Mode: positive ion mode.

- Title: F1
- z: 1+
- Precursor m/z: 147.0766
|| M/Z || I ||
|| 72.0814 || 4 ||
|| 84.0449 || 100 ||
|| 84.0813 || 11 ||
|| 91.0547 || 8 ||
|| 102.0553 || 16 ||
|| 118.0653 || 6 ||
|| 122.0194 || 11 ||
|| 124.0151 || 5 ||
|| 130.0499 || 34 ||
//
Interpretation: Likely Glutamine, NC(=O)CCC(N)C(=O)O (C5H10N2O3, [M+H]+). RT = 0.6 min.
Peak assignments: 72.0814 C4H10N+; 84.0449 C4H6NO+; 102.0553 C4H8NO2+; 130.0499 C5H8NO3+
Chance of each structure for C5H10N2O3 [M+H]+: Glutamine, NC(=O)CCC(N)C(=O)O (0.90); other (0.10)

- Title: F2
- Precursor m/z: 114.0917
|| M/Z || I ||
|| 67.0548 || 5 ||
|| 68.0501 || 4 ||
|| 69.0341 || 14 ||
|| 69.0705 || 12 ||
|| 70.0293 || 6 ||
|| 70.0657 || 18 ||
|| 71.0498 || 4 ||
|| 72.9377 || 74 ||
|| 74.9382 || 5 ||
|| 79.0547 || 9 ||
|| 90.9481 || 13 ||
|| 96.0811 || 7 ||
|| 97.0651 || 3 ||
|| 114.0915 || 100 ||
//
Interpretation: Likely formula C6H11NO ([M+H]+, ion C6H12NO+). RT = 0.6 min

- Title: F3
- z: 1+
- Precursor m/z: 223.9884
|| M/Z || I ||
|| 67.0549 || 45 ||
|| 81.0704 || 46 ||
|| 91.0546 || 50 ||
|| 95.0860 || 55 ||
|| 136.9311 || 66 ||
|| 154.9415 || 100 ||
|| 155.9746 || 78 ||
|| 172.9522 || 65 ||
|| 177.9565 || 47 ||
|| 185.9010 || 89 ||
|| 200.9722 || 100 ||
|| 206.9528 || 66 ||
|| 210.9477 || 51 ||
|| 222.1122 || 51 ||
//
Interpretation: Reads as inorganic or metal-containing ion. RT = 0.6 min

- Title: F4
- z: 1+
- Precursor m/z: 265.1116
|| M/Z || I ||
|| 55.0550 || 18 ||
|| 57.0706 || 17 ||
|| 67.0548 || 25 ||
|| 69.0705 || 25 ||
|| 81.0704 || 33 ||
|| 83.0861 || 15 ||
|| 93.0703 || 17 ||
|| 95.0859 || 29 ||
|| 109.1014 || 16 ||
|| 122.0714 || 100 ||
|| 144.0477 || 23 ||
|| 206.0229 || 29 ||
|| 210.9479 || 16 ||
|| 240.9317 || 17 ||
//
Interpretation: Ion formula probably C12H17N4OS+. Likely class: Diazines. RT = 0.5 min.
Peak assignments: 55.0550 C4H7+; 57.0706 C4H9+; 67.0548 C5H7+; 69.0705 C5H9+; 81.0704 C6H9+; 83.0861 C6H11+; 93.0703 C7H9+; 95.0859 C7H11+; 109.1014 C8H13+; 122.0714 C6H8N3+; 144.0477 C6H10NOS+

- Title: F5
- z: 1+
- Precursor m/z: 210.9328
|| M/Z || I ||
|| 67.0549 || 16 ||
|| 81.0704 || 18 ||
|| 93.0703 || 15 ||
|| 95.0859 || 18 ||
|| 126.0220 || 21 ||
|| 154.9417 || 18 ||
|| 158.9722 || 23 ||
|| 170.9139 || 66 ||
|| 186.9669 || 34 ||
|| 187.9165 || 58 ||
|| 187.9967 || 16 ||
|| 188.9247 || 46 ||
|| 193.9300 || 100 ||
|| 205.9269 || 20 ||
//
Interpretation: No formula scored well. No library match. RT = 0.5 min

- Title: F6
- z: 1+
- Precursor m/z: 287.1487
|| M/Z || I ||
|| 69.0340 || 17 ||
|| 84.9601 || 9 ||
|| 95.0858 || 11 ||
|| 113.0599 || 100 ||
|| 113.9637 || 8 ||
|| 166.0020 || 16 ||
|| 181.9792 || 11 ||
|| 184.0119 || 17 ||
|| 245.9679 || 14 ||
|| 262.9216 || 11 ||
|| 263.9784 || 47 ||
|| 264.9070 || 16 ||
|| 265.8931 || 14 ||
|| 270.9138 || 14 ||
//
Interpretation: The ion is C14H23O6+. A better scan would help confirm this. Some main peaks are unassigned, so the spectrum may be mixed. RT = 0.5 min

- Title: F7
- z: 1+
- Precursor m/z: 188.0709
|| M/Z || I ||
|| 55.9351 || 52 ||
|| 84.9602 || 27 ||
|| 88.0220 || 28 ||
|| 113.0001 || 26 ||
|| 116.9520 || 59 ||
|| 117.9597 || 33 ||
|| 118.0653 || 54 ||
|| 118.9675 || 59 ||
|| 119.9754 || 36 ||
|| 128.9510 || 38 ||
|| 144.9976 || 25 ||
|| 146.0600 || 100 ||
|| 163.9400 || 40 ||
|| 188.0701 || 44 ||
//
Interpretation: Ion formula probably C11H10NO2+. Some main peaks are unassigned, so the spectrum may be mixed. RT = 0.6 min

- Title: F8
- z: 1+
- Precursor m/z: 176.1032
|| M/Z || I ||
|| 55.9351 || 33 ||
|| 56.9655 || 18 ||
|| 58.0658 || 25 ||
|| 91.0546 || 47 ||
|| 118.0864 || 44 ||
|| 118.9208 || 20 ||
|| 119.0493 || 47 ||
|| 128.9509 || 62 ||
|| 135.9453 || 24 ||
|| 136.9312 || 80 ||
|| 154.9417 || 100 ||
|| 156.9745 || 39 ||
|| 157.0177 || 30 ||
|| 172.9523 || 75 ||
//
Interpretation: The ion is C6H14N3O3+. A better scan would help confirm this. Some main peaks are unassigned, so the spectrum may be mixed. RT = 0.6 min

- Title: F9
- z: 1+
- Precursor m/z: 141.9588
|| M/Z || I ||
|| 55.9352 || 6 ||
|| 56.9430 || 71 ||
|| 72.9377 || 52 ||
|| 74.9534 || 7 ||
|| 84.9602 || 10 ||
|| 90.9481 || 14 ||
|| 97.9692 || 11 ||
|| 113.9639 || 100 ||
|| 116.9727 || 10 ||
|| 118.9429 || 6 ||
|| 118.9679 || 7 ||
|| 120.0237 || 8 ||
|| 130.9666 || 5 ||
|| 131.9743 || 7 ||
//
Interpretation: Likely iron adduct ion: FeC3H4NO2+. RT = 0.6 min

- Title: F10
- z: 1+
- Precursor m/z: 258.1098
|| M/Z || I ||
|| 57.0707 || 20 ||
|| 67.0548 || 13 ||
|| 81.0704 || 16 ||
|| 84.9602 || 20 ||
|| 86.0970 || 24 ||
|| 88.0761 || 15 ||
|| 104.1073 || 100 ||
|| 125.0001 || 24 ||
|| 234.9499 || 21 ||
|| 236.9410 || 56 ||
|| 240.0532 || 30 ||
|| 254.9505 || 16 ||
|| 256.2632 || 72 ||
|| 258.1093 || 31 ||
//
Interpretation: The ion is C8H21NO6P+. RT = 0.5 min

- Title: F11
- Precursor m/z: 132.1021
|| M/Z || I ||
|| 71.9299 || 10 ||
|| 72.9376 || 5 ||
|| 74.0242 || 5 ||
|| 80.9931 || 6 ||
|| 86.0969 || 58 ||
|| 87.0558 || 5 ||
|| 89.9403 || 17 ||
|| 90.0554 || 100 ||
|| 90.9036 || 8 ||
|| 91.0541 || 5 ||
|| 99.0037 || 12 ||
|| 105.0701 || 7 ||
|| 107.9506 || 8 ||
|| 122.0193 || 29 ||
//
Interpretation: Likely formula C6H13NO2 ([M+H]+, ion C6H14NO2+). A better scan would help confirm this. RT = 0.7 min.
Peak assignments: 74.0242 C2H4NO2+; 86.0969 C5H12N+; 90.0554 C3H8NO2+
Chance of each structure for C6H13NO2 [M+H]+: Leucine, CC(C)CC(N)C(=O)O (0.10); 2-(propan-2-ylamino)propanoic acid, CC(C)NC(C)C(=O)O (0.03); other (0.87)

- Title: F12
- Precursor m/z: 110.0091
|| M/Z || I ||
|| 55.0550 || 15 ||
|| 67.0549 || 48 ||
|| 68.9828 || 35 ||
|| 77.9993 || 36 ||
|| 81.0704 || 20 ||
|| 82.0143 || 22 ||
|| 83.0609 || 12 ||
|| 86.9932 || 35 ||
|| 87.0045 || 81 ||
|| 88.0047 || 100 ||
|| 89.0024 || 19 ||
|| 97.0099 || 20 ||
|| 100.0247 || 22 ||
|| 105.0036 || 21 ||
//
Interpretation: Mass differences fit CO to 82.0143. No formula scored well. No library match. RT = 0.6 min

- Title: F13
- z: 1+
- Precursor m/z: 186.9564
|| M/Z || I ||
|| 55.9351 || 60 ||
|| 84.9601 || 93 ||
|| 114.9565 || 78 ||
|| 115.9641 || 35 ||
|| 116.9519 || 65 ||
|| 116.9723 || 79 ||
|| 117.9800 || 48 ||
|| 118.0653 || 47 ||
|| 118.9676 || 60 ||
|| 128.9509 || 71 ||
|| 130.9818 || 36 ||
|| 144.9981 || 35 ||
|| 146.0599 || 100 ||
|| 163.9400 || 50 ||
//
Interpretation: Reads as inorganic or metal-containing ion. RT = 0.7 min

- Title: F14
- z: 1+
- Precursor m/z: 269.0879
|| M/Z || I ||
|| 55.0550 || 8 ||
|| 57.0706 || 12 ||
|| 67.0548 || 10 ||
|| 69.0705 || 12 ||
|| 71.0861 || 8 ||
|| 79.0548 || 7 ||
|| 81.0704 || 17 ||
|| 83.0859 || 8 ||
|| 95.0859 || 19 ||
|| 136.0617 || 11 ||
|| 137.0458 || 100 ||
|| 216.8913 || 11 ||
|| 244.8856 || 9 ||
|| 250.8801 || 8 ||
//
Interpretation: Likely Inosine, O=c1nc[nH]c2c1ncn2C1OC(CO)C(O)C1O (C10H12N4O5, [M+H]+). RT = 0.6 min.
Peak assignments: 55.0550 C4H7+; 57.0706 C4H9+; 67.0548 C5H7+; 69.0705 C5H9+; 79.0548 C6H7+; 81.0704 C6H9+; 83.0859 C6H11+; 95.0859 C7H11+; 136.0617 C4H10NO4+; 137.0458 C5H5N4O+ from *n1cnc2c(=O)nc[nH]c21
Chance of each structure for C10H12N4O5 [M+H]+: Inosine, O=c1nc[nH]c2c1ncn2C1OC(CO)C(O)C1O (0.72); Allopurinol riboside, OCC1OC(n2ncc3c(O)ncnc32)C(O)C1O (0.06); other (0.22)

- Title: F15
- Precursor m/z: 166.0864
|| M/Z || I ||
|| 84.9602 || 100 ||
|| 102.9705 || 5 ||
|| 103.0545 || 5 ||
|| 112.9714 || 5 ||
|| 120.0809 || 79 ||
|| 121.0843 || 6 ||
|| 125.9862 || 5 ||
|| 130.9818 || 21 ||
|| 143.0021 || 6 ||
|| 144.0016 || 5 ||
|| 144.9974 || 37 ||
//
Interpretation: The ion is C9H12NO2+. A better scan would help confirm this. Some main peaks are unassigned, so the spectrum may be mixed. RT = 0.7 min

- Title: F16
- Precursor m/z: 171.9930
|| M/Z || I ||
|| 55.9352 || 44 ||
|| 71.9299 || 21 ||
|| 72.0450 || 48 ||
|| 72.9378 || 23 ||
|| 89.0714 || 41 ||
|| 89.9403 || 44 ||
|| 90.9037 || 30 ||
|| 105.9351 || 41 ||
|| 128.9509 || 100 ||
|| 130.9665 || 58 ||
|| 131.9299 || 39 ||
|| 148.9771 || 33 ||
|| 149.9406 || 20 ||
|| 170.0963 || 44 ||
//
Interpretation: Reads as inorganic or metal-containing ion. RT = 0.7 min

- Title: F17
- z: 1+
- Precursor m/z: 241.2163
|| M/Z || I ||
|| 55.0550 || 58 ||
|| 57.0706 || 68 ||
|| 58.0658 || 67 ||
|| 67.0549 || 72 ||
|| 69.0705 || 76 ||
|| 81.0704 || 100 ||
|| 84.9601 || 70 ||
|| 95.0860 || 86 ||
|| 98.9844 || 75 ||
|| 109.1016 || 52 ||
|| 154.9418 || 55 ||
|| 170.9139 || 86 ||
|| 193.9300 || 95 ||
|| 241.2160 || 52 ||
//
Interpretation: Small ions: 109.1016 C8H13+, 95.0860 C7H11+, 81.0704 C6H9+, 69.0705 C5H9+, 67.0549 C5H7+, 57.0706 C4H9+, 55.0550 C4H7+. No formula scored well. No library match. RT = 0.5 min

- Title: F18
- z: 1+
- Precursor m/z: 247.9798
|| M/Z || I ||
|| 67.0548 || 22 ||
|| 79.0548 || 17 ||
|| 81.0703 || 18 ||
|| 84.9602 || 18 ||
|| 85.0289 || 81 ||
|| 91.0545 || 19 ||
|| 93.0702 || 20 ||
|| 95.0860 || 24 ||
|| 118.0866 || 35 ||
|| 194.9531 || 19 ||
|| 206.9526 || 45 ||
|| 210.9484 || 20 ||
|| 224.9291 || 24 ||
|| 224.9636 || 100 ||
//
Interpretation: No formula scored well. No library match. RT = 0.6 min

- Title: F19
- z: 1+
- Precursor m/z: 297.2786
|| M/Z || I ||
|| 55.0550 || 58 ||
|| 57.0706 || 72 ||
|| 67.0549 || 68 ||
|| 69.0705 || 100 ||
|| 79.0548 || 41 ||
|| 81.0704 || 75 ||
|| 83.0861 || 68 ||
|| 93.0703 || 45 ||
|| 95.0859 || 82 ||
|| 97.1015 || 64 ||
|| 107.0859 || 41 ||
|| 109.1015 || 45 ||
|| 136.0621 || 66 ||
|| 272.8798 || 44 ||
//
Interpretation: Tentatively the lipid FA 18:1 methyl ester (C19H36O2, [M+H]+). RT = 0.5 min.
Peak assignments: 55.0550 C4H7+; 57.0706 C4H9+; 67.0549 C5H7+; 69.0705 C5H9+; 79.0548 C6H7+; 81.0704 C6H9+; 83.0861 C6H11+; 93.0703 C7H9+; 95.0859 C7H11+; 97.1015 C7H13+; 107.0859 C8H11+; 109.1015 C8H13+

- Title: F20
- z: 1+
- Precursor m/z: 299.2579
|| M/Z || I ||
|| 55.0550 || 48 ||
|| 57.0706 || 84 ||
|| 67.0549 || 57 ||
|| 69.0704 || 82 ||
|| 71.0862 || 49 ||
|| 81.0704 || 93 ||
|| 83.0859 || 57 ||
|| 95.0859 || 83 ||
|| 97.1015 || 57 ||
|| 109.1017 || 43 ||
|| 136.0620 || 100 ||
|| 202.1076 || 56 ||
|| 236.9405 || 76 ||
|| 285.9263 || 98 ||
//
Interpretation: Small ions: 109.1017 C8H13+, 97.1015 C7H13+, 95.0859 C7H11+, 83.0859 C6H11+, 81.0704 C6H9+, 71.0862 C5H11+, 69.0704 C5H9+, 67.0549 C5H7+, 57.0706 C4H9+, 55.0550 C4H7+. No formula scored well. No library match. RT = 0.5 min

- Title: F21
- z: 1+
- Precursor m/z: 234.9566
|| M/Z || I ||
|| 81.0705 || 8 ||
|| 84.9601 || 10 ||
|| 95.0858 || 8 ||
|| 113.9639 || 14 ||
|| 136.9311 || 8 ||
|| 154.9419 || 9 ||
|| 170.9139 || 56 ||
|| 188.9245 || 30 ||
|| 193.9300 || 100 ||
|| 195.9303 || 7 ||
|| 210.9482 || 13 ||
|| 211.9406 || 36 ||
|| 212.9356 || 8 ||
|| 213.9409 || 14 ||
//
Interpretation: Reads as inorganic or metal-containing ion. RT = 0.5 min

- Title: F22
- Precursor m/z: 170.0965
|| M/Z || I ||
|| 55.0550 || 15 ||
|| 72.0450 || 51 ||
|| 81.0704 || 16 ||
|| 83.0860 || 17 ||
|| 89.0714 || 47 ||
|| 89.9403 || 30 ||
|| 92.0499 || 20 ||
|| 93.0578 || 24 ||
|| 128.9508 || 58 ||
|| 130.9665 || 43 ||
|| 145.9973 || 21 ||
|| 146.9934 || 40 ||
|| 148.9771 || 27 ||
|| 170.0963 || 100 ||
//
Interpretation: Ion formula probably C12H12N+. Some main peaks are unassigned, so the spectrum may be mixed. RT = 0.7 min

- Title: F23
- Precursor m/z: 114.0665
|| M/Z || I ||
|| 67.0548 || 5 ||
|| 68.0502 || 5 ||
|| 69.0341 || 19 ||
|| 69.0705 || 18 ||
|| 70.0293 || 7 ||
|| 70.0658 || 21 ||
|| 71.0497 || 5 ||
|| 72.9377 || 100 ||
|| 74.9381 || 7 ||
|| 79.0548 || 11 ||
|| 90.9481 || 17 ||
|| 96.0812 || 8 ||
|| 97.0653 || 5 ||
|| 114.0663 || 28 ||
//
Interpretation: Ion formula probably C4H8N3O+. A better scan would help confirm this. RT = 0.6 min

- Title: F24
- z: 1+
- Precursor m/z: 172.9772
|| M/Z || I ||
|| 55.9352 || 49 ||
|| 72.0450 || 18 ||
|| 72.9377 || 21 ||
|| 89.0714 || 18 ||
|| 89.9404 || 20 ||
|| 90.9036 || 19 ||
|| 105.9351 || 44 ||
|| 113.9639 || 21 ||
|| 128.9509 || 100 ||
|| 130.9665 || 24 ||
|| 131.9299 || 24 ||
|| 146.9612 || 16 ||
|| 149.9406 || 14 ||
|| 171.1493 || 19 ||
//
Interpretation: Reads as inorganic or metal-containing ion. RT = 0.6 min

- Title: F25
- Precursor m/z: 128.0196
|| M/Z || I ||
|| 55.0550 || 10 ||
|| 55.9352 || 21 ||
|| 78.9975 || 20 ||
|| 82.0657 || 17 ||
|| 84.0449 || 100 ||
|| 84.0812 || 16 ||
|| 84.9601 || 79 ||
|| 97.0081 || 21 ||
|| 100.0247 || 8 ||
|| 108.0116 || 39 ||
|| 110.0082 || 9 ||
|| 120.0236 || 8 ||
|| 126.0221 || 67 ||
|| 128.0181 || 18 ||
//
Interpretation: No formula scored well. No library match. RT = 0.5 min

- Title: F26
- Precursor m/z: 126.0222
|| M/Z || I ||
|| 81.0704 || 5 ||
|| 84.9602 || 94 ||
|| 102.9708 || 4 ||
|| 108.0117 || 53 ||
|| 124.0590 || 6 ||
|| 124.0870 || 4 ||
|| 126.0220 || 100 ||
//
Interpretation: The ion is C2H8NO3S+. RT = 0.5 min

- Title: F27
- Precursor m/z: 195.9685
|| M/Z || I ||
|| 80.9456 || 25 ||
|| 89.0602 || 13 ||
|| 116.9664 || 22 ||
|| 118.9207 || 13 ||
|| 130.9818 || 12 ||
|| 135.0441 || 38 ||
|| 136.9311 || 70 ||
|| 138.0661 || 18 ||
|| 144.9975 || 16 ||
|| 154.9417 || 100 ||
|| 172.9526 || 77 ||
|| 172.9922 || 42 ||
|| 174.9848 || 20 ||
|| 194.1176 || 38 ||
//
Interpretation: Reads as metal adduct ion. RT = 0.7 min

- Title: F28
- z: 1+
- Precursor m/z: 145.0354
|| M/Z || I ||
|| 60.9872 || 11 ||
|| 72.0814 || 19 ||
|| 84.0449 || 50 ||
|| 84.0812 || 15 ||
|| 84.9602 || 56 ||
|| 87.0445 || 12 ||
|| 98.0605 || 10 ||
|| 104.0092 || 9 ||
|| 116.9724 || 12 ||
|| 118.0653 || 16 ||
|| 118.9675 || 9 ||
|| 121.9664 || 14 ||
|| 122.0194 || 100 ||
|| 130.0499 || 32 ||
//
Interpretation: No formula scored well. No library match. RT = 0.6 min

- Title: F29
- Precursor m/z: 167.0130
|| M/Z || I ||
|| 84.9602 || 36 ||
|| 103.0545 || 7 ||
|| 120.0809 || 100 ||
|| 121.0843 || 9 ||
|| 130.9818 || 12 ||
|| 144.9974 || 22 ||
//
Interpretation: Reads as inorganic or metal-containing ion. A better scan would help confirm this. RT = 0.5 min

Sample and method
Species: Mus musculus
MS platform: Q Exactive
Preparation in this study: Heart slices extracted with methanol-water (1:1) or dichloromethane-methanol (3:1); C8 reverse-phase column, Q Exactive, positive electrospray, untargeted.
Run details: material: heart slices; extract: methanol-water (1:1); latitude and longitude as deposited: 35.19 N, 97.44 W; method: C8 column, positive mode, Q Exactive
Data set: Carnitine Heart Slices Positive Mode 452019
